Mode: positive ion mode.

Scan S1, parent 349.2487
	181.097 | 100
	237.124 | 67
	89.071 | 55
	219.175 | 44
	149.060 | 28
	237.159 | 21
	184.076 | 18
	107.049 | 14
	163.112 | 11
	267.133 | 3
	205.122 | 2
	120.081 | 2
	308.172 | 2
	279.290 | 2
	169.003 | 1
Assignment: Tentatively CCC(=O)NNC(=O)CCc1cc(C(C)(C)C)c(O)c(C(C)(C)C)c1 (C20H32N2O3, [M+H]+). Estimated probability 0.53. Observed at 4.2 min.
Fragment ions: 237.159 C13H21N2O2+; 237.124 C12H17N2O3+; 219.175 C15H23O+; 184.076 C12H10NO+; 181.097 C9H13N2O2+; 163.112 C11H15O+; 149.060 C9H9O2+; 107.049 C7H7O+; 89.071 C3H9N2O+
Candidates for C20H32N2O3 [M+H]+, with the chance of each: CCC(=O)NNC(=O)CCc1cc(C(C)(C)C)c(O)c(C(C)(C)C)c1, p=0.53; CCC(=O)N(N)C(=O)CCc1cc(C(C)(C)C)c(O)c(C(C)(C)C)c1, p=0.06; something else, p=0.41

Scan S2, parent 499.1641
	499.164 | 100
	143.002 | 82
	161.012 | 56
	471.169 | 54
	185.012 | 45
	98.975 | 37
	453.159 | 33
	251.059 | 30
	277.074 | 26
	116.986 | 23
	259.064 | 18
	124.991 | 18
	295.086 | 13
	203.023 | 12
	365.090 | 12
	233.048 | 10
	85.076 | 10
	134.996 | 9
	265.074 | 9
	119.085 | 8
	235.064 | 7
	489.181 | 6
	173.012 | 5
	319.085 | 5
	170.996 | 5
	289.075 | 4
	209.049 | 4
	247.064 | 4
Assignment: Neutral losses: CO to 471.169, CH2O2 to 453.159. Small ions: 119.085 C9H11+, 85.076 C4H9N2+. Formula candidates: C24H27N4O6S+ (90% of fragment height). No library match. Observed at 4.5 min.

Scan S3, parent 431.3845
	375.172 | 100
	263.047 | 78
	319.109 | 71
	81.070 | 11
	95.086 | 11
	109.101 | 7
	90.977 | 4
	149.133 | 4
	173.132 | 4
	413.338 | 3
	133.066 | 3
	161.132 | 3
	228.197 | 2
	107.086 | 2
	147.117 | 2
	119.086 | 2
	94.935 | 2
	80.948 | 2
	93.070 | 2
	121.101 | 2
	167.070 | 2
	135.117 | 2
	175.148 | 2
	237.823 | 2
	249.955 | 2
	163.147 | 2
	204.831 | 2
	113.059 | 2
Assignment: Small ions: 109.101 C8H13+, 95.086 C7H11+, 81.070 C6H9+. No confident formula. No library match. Observed at 6.6 min.

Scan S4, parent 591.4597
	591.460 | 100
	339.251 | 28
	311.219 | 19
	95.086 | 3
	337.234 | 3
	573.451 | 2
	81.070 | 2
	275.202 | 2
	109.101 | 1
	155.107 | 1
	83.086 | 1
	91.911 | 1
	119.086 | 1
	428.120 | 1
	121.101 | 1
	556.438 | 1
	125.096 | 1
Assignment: Tentative composition C34H64NaO6+. Estimated probability 0.61. Observed at 7.1 min.
Fragment ions: 591.460 C34H64NaO6+ precursor; 573.451 C34H62NaO5+; 339.251 C18H36NaO4+; 337.234 C18H34NaO4+; 311.219 C16H32NaO4+; 275.202 C18H27O2+; 155.107 C9H15O2+; 109.101 C8H13+; 95.086 C7H11+; 83.086 C6H11+; 81.070 C6H9+

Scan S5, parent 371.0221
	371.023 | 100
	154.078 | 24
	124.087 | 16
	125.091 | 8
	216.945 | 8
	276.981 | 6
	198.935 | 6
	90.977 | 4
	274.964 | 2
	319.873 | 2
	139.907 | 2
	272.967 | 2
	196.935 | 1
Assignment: Likely inorganic or metal-containing ion. Estimated probability 0.80. Observed at 9.7 min.

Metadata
Species: Homo sapiens
Instrument: Q Exactive
Preparation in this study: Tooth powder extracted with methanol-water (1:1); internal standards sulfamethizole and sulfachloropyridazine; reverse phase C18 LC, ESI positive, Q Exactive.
Material: tooth powder
Extract: methanol-water (1:1)
Method: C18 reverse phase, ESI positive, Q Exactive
Clinical group: no disease reported
Project: phase2 1000 teeth
Keywords: Teeth, Stains
Repository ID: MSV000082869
